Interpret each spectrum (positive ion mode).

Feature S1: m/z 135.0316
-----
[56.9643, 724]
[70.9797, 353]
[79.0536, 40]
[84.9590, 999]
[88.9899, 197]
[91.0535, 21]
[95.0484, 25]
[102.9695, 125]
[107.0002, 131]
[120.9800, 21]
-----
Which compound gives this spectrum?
Mass differences fit C2H4 to 107.0002, C2H6O to 88.9899. It comes off at 674 s.

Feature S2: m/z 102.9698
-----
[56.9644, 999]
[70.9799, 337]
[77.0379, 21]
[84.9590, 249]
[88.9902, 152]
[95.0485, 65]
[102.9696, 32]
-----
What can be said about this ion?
Probably not a sample metabolite as such: calcium adduct ion, CaCH3O3+. Confidence 0.91. It comes off at 677 s.

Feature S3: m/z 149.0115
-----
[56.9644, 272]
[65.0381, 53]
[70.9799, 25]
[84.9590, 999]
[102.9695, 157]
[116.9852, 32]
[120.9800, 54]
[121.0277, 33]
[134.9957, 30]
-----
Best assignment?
Probably not a sample metabolite as such: calcium adduct ion, CaC3H9O4+. Confidence 0.96. It comes off at 677 s.

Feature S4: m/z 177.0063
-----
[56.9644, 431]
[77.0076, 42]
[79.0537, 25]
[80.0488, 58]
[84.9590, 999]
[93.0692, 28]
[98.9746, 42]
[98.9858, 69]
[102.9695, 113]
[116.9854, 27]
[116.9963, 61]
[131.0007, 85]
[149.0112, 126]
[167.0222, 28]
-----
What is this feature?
Probably not a sample metabolite as such: calcium adduct ion, CaC4H9O5+. Confidence 0.90. It comes off at 677 s.

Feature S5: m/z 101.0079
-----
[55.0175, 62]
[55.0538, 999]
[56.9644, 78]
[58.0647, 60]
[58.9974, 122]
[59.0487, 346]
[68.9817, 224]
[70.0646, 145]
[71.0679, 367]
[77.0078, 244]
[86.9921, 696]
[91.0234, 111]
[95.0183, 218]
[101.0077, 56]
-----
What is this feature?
Probably not a sample metabolite as such: magnesium adduct ion, MgC2H5O3+. Confidence 0.97. It comes off at 676 s.

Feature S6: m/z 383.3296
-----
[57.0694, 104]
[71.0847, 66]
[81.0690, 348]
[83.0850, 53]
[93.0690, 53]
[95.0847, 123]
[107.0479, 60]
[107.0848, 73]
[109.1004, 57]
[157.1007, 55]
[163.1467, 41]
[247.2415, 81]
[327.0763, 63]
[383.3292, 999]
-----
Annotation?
Tentatively 3,5-cholestadien-7-one, CC(C)CCCC(C)C1CCC2C3C(=O)C=C4C=CCCC4(C)C3CCC12C or a related isomer (C27H42O, [M+H]+). Confidence 0.51. It comes off at 679 s.
Structure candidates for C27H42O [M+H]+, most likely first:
3,5-cholestadien-7-one, CC(C)CCCC(C)C1CCC2C3C(=O)C=C4C=CCCC4(C)C3CCC12C (0.41)
CC(C)CCCC(C)C1CCC2C3=CC=C4CC(=O)CCC4(C)C3CCC21C (0.20)
CC(C)CCCC(C)C1CCC2C3=CC(=O)C4CC=CCC4(C)C3CCC21C (0.06)
something else (0.33)
Assigned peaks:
57.0694 = C4H9+
71.0847 = C5H11+
81.0690 = C6H9+
83.0850 = C6H11+
93.0690 = C7H9+
95.0847 = C7H11+
107.0479 = C7H7O+
107.0848 = C8H11+
109.1004 = C8H13+
157.1007 = C12H13+
163.1467 = C12H19+
383.3292 = C27H43O+ precursor

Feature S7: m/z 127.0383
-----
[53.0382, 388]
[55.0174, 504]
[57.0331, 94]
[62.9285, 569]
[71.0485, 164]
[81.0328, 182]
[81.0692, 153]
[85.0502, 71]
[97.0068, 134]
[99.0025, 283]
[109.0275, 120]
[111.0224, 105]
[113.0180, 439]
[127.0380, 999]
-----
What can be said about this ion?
Tentative composition C6H7O3+. It comes off at 676 s.

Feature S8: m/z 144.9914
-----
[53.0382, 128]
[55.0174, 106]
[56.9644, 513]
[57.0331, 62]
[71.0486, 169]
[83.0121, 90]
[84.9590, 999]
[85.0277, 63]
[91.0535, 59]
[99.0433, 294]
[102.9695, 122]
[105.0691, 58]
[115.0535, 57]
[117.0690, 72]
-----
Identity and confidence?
Fragments with one fitting formula: 83.0121 C4H3O2+. It comes off at 679 s.

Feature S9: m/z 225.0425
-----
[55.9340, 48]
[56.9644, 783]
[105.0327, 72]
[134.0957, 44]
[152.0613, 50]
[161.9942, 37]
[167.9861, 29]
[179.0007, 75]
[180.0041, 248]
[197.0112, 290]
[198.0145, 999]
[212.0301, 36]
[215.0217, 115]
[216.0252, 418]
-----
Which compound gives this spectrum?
Likely metal adduct ion. This scan alone may not settle the call. Confidence 0.74. It comes off at 675 s.

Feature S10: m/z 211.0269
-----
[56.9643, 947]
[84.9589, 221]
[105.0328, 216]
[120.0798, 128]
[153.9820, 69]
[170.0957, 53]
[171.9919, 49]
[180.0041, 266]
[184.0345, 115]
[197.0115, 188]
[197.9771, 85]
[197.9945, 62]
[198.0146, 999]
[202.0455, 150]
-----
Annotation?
Probably not a sample metabolite as such: calcium adduct ion, CaC9H10NONa+. Confidence 0.52. It comes off at 676 s.

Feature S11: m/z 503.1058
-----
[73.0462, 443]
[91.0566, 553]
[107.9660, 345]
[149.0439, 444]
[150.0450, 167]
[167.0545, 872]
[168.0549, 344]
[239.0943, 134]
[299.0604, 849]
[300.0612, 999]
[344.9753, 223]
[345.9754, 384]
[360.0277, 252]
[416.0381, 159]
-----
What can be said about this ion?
Likely siloxane background ion. Confidence 0.95. It comes off at 675 s.

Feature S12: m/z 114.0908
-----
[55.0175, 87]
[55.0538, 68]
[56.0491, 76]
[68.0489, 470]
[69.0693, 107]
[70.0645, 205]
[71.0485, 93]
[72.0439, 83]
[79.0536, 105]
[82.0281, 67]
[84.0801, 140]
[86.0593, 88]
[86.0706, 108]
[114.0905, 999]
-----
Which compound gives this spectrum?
Likely formula C6H11NO ([M+H]+, ion C6H12NO+). Confidence 0.72. It comes off at 674 s.
Structure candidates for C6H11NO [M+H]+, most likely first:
Caprolactam, OC1=NCCCCC1 (0.33)
2-imino-4-methylpentanal, CC(C)CC(=N)C=O (0.05)
2-iminohexanal, CCCCC(=N)C=O (0.05)
something else (0.57)
Assigned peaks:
55.0175 = C3H3O+ (loss of C3H9N)
55.0538 = C4H7+ (loss of C2H5NO)
56.0491 = C3H6N+ (loss of C3H6O)
68.0489 = C4H6N+ (loss of C2H6O)
69.0693 = C5H9+ (loss of CH3NO)
70.0645 = C4H8N+ (loss of C2H4O)
71.0485 = C4H7O+ (loss of C2H5N)
72.0439 = C3H6NO+ (loss of C3H6)
79.0536 = C6H7+ (loss of H2O + NH3)
84.0801 = C5H10N+ (loss of CH2O)
86.0593 = C4H8NO+ (loss of C2H4)
114.0905 = C6H12NO+ precursor

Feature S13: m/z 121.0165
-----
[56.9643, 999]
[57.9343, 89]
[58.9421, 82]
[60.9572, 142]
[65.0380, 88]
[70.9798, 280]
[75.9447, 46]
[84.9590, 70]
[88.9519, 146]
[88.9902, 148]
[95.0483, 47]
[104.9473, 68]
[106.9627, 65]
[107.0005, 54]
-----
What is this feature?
Likely inorganic or metal-containing ion. Confidence 0.80. It comes off at 676 s.

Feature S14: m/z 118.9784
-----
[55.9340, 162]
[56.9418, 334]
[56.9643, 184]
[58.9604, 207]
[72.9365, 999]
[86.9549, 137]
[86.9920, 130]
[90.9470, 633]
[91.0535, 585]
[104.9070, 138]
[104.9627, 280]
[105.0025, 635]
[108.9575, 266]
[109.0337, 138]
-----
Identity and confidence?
Likely inorganic or metal-containing ion. Confidence 0.80. It comes off at 674 s.

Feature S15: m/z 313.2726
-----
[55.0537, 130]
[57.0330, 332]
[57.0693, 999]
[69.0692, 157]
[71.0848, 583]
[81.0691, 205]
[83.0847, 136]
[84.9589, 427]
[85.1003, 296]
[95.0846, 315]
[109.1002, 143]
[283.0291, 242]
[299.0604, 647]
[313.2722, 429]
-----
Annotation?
Tentatively the lipid MG 16:0 (C19H38O4, [M+H-H2O]+). Confidence 0.63. It comes off at 678 s.
Assigned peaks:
55.0537 = C4H7+
57.0330 = C3H5O+
57.0693 = C4H9+
69.0692 = C5H9+
71.0848 = C5H11+
81.0691 = C6H9+
83.0847 = C6H11+
85.1003 = C6H13+
95.0846 = C7H11+
109.1002 = C8H13+
313.2722 = C19H37O3+ precursor

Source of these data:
Organism: Homo sapiens
MS platform: Orbitrap Fusion Lumos
Preparation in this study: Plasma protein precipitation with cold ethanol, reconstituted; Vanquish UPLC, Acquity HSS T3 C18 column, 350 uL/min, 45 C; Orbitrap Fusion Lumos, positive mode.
This injection: material: plasma (NIST RM 8231 suite); group: suite 3 material B; extract: cold ethanol protein precipitation; method: C18 HSS T3, positive mode
Title: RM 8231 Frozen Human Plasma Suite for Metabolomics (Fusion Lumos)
Keywords: metabolomics, reference material, plasma, high resolution, orbitrap, SRM
